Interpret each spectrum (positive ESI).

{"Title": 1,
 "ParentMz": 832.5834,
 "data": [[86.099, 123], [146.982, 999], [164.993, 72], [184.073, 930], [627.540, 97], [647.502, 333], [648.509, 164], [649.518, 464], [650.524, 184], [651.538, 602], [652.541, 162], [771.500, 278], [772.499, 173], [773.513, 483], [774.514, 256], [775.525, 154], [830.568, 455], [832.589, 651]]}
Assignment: Best ion formula, uncertain: C48H83NO8P+. This scan alone may not settle the call. (p = 0.86). tR 9.8 min.
Assigned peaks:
- 648.509: C39H71NO4P+
- 773.513: C45H74O8P+ loss of C3H9N
- 775.525: C45H76O8P+ loss of C3H7N
- 832.589: precursor

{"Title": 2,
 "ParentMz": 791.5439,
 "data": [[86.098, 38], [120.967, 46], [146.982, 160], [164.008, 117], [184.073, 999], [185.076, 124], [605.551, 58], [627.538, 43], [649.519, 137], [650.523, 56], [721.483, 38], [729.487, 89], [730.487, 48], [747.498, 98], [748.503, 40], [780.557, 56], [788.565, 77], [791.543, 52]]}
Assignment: Best ion formula, uncertain: C45H77NO8P+. What was isolated is the M+1 isotope of that ion. (p = 0.68). tR 9.6 min.

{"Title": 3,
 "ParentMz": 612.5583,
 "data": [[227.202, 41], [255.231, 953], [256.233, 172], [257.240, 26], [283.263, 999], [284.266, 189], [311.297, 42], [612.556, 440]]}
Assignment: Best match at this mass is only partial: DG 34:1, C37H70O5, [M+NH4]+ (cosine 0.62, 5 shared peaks). Ranked ion formulas (unconfirmed): C37H74NO5+ 0.27. tR 9.3 min.

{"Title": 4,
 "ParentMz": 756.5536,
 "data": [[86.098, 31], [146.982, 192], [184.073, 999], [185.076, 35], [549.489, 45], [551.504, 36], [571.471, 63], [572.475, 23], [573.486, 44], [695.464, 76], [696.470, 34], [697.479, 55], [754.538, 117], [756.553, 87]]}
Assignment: Ion C42H79NO8P+, likely [M+H]+ of C42H78NO8P; structure open. Class: Glycerophospholipids. (p = 0.87). tR 8.9 min.
Assigned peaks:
- 549.489: C35H65O4+
- 571.471: C37H63O4+
- 573.486: C37H65O4+
- 697.479: C39H70O8P+ loss of C3H9N
- 756.553: precursor

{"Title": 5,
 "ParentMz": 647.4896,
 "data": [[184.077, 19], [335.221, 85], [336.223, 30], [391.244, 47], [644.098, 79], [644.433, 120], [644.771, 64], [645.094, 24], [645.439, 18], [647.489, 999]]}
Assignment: Best ion formula, uncertain: C37H68NaO7+. This scan alone may not settle the call. tR 9.8 min.

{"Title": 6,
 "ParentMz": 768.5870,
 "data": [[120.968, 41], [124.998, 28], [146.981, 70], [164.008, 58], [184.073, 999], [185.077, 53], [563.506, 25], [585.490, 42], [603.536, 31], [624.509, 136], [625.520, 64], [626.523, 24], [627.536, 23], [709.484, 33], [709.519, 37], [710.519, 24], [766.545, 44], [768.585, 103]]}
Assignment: Probably PC O-36:4, C44H82NO7P, as [M+H]+. (p = 0.88). tR 10.3 min.
Assigned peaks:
- 120.968: C2H2O4P+
- 624.509: C37H71NO4P+
- 768.585: precursor

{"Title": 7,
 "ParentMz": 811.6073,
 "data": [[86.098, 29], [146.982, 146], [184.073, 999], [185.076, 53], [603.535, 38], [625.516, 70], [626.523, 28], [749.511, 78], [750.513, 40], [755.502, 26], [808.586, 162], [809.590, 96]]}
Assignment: Probably PC 38:4, C46H84NO8P, as [M+H]+. What was isolated is the M+1 isotope of that ion. (p = 0.79). tR 9.4 min.

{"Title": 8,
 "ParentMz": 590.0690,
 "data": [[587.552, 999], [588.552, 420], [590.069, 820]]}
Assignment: Likely inorganic or metal-containing ion. This scan alone may not settle the call. (p = 0.78). tR 10.2 min.

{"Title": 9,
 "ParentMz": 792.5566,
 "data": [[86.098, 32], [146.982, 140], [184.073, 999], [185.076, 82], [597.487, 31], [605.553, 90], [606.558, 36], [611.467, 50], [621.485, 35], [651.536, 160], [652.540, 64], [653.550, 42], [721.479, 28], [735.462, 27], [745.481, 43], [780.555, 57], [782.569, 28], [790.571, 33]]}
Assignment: Best ion formula, uncertain: C45H79NO8P+. Class: Glycerophospholipids. This scan alone may not settle the call. (p = 0.82). tR 9.2 min.
Assigned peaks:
- 651.536: C43H71O4+
- 653.550: C43H73O4+

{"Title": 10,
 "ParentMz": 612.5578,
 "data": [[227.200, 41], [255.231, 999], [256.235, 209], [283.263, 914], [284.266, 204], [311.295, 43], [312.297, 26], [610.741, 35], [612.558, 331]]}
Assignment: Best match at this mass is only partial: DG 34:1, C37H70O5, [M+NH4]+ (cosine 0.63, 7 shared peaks). Ranked ion formulas (unconfirmed): C37H74NO5+ 0.55. If C37H74NO5+: main product ions: 311.295 C20H39O2+, 283.263 C18H35O2+, 255.231 C16H31O2+, 227.200 C14H27O2+. tR 8.7 min.

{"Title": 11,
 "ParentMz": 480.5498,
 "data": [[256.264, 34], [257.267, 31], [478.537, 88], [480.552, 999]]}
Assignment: Composition C33H70N+; not identified further. tR 10.1 min.

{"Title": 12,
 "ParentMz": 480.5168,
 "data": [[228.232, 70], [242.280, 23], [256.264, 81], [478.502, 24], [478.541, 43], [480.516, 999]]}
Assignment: Composition C32H66NO+; not identified further. This scan alone may not settle the call. (p = 0.91). tR 10.2 min.
Possible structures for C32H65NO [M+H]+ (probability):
- 0.27 N-hexadecylhexadecanamide, CCCCCCCCCCCCCCCCNC(=O)CCCCCCCCCCCCCCC
- 0.06 2-ethyl-N-hexadecyltetradecanamide, CCCCCCCCCCCCCCCCNC(=O)C(CC)CCCCCCCCCCCC
- 0.67 not listed
Assigned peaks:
- 228.232: C14H30NO+
- 256.264: C16H34NO+
- 480.516: precursor

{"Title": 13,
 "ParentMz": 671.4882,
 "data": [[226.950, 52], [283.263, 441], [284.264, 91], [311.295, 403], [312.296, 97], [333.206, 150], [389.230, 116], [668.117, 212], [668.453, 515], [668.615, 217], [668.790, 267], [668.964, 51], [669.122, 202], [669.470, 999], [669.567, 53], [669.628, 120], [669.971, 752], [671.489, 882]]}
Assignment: Best ion formula, uncertain: C39H68NaO7+. This scan alone may not settle the call. tR 10.1 min.

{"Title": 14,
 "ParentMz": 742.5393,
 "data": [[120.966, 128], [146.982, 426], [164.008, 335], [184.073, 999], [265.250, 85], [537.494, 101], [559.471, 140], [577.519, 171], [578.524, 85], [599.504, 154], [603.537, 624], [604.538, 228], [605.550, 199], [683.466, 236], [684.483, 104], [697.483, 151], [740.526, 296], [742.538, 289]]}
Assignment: Best ion formula, uncertain: C41H77NO8P+. tR 9.8 min.
Assigned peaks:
- 559.471: C36H63O4+
- 577.519: C37H69O4+
- 599.504: C39H67O4+
- 603.537: C39H71O4+
- 605.550: C39H73O4+
- 683.466: C38H68O8P+ loss of C3H9N
- 697.483: C39H70O8P+ loss of C2H7N
- 742.538: precursor

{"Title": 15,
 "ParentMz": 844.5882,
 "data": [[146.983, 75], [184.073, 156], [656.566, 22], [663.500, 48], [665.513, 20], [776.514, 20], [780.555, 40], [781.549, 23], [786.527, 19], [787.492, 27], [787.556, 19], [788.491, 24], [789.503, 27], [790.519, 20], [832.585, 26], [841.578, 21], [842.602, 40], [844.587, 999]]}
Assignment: Best ion formula, uncertain: C49H83NO8P+. tR 10.0 min.
Assigned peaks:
- 663.500: C43H67O5+
- 776.514: C48H73O6P+•
- 780.555: C44H79NO8P+ loss of C5H4
- 844.587: precursor

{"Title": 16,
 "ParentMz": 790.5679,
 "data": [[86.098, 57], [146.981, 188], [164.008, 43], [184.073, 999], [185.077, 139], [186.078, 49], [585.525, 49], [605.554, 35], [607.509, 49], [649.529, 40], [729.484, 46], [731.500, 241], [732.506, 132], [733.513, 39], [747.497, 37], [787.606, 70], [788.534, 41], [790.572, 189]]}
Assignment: Best ion formula, uncertain: C44H82NNaO7P+. Class: Glycerophospholipids. This scan alone may not settle the call. (p = 0.67). tR 10.0 min.
Assigned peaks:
- 146.981: C2H5NaO4P+
- 164.008: C2H8NNaO4P+
- 585.525: C39H69O3+
- 731.500: C41H73NaO7P+ loss of C3H9N
- 732.506: C41H74NaO7P+•
- 790.572: precursor

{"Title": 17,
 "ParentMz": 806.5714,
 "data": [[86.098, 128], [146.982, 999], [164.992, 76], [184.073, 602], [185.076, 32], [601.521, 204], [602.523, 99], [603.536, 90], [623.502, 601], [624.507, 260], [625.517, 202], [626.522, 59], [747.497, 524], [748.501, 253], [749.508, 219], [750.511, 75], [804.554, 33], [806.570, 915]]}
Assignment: Composition C46H81NO8P+; not identified further. Class: Glycerophospholipids. (p = 0.95). tR 9.9 min.
Assigned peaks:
- 601.521: C39H69O4+
- 603.536: C39H71O4+
- 747.497: C43H72O8P+ loss of C3H9N
- 749.508: C43H74O8P+ loss of C3H7N
- 806.570: precursor

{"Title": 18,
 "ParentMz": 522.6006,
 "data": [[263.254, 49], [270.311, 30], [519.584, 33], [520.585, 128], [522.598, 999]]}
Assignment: Likely inorganic or metal-containing ion. This scan alone may not settle the call. (p = 0.73). tR 10.3 min.

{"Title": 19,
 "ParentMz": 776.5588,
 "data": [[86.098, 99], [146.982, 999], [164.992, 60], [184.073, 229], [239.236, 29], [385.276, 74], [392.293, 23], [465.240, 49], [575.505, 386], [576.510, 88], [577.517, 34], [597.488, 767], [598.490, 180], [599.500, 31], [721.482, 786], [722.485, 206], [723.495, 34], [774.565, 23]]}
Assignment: Best ion formula, uncertain: C45H79NO7P+. Much of the strong signal is not assigned to this ion. tR 9.6 min.

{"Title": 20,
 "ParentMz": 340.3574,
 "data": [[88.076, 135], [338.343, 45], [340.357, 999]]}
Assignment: Ion C22H46NO+, likely [M+H]+ of C22H45NO; structure open. (p = 0.93). tR 9.4 min.
Possible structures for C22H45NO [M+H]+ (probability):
- 0.15 4-octadecylmorpholine, CCCCCCCCCCCCCCCCCCN1CCOCC1
- 0.04 N-octadecylbutanamide, CCCCCCCCCCCCCCCCCCNC(=O)CCC
- 0.81 not listed
Assigned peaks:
- 88.076: C4H10NO+
- 340.357: precursor

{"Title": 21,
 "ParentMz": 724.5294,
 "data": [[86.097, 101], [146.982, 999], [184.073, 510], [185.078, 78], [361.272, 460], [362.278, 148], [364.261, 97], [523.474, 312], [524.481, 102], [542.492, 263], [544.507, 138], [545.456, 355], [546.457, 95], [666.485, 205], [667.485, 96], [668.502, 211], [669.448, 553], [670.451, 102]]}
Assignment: Best ion formula, uncertain: C41H75NO7P+. (p = 0.69). tR 8.7 min.
Assigned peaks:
- 86.097: C5H12N+
- 361.272: C23H37O3+
- 364.261: C18H39NO4P+
- 524.481: C36H62NO+
- 542.492: C36H64NO2+
- 544.507: C36H66NO2+
- 545.456: C35H61O4+
- 666.485: C38H69NO6P+ loss of C3H6O
- 668.502: C38H71NO6P+ loss of C3H4O

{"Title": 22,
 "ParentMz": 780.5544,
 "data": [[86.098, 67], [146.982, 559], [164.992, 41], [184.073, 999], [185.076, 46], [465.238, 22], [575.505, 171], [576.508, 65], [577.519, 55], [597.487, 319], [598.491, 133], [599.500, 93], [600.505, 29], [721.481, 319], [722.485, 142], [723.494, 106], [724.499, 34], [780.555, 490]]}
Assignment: Best ion formula, uncertain: C42H80NNaO8P+. Class: Glycerophospholipids. (p = 0.62). tR 9.2 min.
Assigned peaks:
- 146.982: C2H5NaO4P+
- 164.992: C2H7NaO5P+
- 721.481: C39H71NaO8P+ loss of C3H9N
- 723.494: C39H73NaO8P+ loss of C3H7N
- 780.555: precursor

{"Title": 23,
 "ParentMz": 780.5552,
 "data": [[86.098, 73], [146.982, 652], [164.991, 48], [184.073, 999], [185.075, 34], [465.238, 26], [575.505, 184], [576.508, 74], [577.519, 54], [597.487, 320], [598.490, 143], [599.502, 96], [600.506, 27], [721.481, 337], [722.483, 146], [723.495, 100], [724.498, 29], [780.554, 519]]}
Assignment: Best ion formula, uncertain: C42H80NNaO8P+. Class: Glycerophospholipids. (p = 0.62). tR 9.7 min.
Assigned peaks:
- 146.982: C2H5NaO4P+
- 164.991: C2H7NaO5P+
- 721.481: C39H71NaO8P+ loss of C3H9N
- 723.495: C39H73NaO8P+ loss of C3H7N
- 780.554: precursor

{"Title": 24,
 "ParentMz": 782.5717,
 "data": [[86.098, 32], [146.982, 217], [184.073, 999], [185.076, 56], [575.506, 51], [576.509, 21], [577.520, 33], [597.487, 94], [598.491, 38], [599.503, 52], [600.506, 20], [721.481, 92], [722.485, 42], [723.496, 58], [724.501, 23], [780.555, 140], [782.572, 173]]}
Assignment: Best ion formula, uncertain: C44H81NO8P+. Class: Glycerophospholipids. (p = 0.70). tR 9.1 min.
Assigned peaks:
- 575.506: C37H67O4+
- 599.503: C39H67O4+
- 723.496: C41H72O8P+ loss of C3H9N
- 782.572: precursor

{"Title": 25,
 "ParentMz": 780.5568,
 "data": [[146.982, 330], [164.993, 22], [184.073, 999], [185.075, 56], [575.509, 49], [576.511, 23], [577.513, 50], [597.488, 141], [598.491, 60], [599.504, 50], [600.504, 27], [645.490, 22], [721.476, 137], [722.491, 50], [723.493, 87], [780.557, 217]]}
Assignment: Best ion formula, uncertain: C42H80NNaO8P+. Class: Glycerophospholipids. (p = 0.62). tR 10.2 min.
Assigned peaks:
- 146.982: C2H5NaO4P+
- 599.504: C39H67O4+
- 721.476: C39H71NaO8P+ loss of C3H9N
- 723.493: C39H73NaO8P+ loss of C3H7N

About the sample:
Sample origin: Mus musculus
Instrument: impact
Preparation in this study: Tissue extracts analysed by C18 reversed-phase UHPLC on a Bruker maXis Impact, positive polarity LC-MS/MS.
Run details: material: uterus; treatment: GBS colonization; method: C18 RP-UHPLC positive maXis Impact
Keywords: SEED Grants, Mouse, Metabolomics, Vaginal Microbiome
